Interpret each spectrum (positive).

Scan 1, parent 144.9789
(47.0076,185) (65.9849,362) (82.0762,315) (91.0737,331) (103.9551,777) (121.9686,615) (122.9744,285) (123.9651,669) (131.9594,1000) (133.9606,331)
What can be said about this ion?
Likely inorganic or metal-containing ion. Observed at 505 s.

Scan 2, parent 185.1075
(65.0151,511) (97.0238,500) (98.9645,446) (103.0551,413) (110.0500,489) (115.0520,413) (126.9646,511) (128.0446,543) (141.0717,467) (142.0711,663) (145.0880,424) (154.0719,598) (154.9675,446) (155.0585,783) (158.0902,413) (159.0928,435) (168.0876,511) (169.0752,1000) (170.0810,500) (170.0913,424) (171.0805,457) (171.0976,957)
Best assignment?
Tentative composition C12H13N2+. This scan alone may not settle the call. Much of the strong signal is not assigned to this ion. Observed at 510 s.

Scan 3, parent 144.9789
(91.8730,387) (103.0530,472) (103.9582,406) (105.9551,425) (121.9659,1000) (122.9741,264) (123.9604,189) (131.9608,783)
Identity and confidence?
Likely inorganic or metal-containing ion. This scan alone may not settle the call. Observed at 556 s.

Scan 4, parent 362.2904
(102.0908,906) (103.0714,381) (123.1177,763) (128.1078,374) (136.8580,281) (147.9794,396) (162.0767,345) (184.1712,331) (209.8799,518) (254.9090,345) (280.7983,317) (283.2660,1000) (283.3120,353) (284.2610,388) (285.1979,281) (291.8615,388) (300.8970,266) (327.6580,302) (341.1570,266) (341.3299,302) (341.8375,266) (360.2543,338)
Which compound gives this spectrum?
Tentative composition C19H40NO5+. This scan alone may not settle the call. Much of the strong signal is not assigned to this ion. Observed at 334 s.

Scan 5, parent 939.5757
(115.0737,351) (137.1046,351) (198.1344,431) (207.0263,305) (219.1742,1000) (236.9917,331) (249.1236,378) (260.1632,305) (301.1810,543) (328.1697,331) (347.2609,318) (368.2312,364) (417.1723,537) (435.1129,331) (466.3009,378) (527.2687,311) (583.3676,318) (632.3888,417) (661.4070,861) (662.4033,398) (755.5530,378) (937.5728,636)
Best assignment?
Tentative composition C56H86NaO6P2+. Another ion of the same compound would help confirm this. Observed at 495 s.
Peak formulas, by exact mass: 219.1742 C15H23O+; 115.0737 C6H11O2+

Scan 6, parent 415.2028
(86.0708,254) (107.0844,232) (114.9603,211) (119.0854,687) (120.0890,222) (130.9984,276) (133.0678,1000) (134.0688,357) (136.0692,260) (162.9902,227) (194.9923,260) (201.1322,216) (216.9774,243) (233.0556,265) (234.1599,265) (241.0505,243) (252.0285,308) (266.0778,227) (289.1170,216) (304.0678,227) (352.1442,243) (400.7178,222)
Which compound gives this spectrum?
Tentative composition C26H27N2O3+. This scan alone may not settle the call. Much of the strong signal is not assigned to this ion. Observed at 331 s.

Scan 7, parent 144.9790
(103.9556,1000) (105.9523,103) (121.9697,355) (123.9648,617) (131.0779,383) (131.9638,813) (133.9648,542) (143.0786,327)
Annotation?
Likely inorganic or metal-containing ion. Observed at 502 s.

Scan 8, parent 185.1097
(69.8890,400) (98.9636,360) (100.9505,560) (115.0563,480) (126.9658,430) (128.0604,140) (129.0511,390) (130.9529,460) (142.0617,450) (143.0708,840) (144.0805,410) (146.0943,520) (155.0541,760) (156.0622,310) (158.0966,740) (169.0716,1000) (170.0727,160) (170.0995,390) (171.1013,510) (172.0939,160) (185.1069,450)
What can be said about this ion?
Tentative composition C12H13N2+. This scan alone may not settle the call. Much of the strong signal is not assigned to this ion. Observed at 511 s.

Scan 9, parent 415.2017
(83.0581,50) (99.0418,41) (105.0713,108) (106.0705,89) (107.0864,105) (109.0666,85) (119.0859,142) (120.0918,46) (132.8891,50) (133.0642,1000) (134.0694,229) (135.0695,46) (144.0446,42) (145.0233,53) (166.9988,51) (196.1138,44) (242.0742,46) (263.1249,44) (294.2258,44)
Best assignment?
Tentative composition C26H27N2O3+. Observed at 330 s.
Peak formulas, by exact mass: 196.1138 C14H14N+; 144.0446 C9H6NO+; 133.0642 C9H9O+; 119.0859 C9H11+; 107.0864 C8H11+; 105.0713 C8H9+

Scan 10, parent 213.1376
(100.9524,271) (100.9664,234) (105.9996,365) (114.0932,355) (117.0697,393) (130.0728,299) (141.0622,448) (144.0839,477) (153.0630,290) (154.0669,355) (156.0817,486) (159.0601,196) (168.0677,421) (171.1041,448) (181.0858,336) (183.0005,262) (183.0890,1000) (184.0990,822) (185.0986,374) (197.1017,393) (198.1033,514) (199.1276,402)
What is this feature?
Tentative composition C14H17N2+. Much of the strong signal is not assigned to this ion. Observed at 531 s.

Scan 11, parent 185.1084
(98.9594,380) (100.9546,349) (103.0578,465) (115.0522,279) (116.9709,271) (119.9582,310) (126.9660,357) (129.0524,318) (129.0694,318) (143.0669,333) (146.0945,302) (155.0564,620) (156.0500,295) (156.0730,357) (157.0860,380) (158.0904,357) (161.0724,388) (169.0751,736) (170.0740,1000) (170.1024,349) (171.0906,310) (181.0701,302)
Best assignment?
Tentative composition C12H13N2+. This scan alone may not settle the call. Much of the strong signal is not assigned to this ion. Observed at 507 s.

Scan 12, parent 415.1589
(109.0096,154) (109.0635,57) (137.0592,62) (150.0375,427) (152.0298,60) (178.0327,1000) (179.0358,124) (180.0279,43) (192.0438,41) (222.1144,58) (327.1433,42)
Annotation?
[M+H]+ of C22H23NO7; a weak lead is Noscapine, COc1ccc2c(c1OC)C(=O)OC2C1c2c(cc3c(c2OC)OCO3)CCN1C or something close to it. What was isolated is the M+1 isotope of that ion. Observed at 216 s.

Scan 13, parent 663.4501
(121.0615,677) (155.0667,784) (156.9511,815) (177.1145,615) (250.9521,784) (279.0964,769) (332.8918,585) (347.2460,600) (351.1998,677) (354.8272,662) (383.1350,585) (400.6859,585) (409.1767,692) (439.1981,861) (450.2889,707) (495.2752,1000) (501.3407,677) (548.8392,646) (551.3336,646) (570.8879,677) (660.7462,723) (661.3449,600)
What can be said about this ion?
Tentative composition C42H64O4P+. This scan alone may not settle the call. Observed at 392 s.

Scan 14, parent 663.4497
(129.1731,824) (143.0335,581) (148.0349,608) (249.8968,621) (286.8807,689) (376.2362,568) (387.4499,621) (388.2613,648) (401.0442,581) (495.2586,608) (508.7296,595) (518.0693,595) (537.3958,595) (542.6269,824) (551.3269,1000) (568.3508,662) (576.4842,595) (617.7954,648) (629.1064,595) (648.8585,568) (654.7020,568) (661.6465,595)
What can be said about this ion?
Tentative composition C42H64O4P+. This scan alone may not settle the call. Observed at 390 s.

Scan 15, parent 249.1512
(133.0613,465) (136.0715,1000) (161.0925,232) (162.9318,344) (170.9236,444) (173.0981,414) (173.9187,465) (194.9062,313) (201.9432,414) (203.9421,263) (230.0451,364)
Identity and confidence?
Tentative composition C14H22N2P+. This scan alone may not settle the call. Much of the strong signal is not assigned to this ion. Observed at 81 s.

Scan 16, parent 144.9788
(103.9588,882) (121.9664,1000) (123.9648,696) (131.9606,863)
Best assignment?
Likely inorganic or metal-containing ion. This scan alone may not settle the call. Observed at 486 s.

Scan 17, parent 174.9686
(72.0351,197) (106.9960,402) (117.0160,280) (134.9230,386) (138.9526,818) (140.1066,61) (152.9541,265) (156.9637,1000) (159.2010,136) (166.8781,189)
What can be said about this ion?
Likely inorganic or metal-containing ion. This scan alone may not settle the call. Observed at 55 s.

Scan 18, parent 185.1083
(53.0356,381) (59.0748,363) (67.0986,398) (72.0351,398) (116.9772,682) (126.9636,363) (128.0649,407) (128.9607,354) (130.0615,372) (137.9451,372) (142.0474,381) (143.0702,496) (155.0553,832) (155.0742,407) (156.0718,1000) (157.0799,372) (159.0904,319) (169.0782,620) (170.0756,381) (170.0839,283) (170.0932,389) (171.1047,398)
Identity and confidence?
Tentative composition C12H13N2+. This scan alone may not settle the call. Much of the strong signal is not assigned to this ion. Observed at 524 s.

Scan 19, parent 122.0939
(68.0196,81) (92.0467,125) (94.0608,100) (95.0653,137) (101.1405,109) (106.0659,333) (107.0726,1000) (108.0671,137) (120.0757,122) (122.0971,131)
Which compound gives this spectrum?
Ion C8H12N+, likely [M+H]+ of C8H11N; structure open. Observed at 519 s.
Ranked candidates for C8H11N [M+H]+: N,N-Dimethylaniline, CN(C)c1ccccc1 0.21; other 0.79
Peak formulas, by exact mass: 122.0971 C8H12N+ (precursor); 106.0659 C7H8N+ (loss of CH4)

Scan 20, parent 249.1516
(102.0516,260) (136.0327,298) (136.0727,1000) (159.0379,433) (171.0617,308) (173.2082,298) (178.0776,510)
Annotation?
Tentative composition C14H22N2P+. Much of the strong signal is not assigned to this ion. Observed at 89 s.

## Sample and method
Acquired on: maXis
Preparation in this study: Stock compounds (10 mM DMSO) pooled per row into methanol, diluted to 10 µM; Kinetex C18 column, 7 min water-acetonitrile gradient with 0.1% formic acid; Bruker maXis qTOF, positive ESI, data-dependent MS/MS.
Sample: run type: standard; extract: methanol; dose: 10 µM
Dataset: NIH Pharmacologically Active Library
